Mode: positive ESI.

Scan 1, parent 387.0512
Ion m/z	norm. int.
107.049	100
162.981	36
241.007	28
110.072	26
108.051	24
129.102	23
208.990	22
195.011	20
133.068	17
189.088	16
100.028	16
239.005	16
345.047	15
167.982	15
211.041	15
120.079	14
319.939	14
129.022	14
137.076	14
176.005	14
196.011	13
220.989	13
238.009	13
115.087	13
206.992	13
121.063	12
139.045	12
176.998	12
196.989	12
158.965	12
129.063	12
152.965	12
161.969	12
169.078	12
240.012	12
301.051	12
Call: Mass differences fit C3H2O3 to 301.051. Small ions: 115.087 C5H11N2O+. It comes off at 3.3 min.

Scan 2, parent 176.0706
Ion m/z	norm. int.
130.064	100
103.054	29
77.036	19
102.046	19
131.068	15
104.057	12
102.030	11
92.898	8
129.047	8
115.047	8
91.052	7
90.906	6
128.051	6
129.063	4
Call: Ion formula probably C10H10NO2+. The call may need more than this one scan. Estimated probability 0.66. It comes off at 3.9 min.
Structure candidates for C10H9NO2 [M+H]+, most likely first: Indole-3-acetic acid, O=C(O)Cc1c[nH]c2ccccc12 (44%); not listed (56%)
Peak formulas, by exact mass: m/z 102.046 C8H6+•; m/z 103.054 C8H7+; m/z 130.064 C9H8N+

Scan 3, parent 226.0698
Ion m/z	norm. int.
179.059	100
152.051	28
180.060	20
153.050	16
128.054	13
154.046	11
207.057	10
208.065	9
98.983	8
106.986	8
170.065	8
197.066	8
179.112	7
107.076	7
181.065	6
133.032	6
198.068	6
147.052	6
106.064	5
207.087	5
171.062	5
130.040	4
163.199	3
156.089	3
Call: Ion formula probably C13H9N2O2+. What was isolated is the M+1 isotope of that ion. Estimated probability 0.55. It comes off at 3.9 min.

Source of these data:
Study organism: Pseudomonas aeruginosa group
Acquired on: maXis
Material: sputum culture in artificial CF medium
Health: cystic fibrosis
Setting: pH 7.5
Title: WinCF pH Experiments
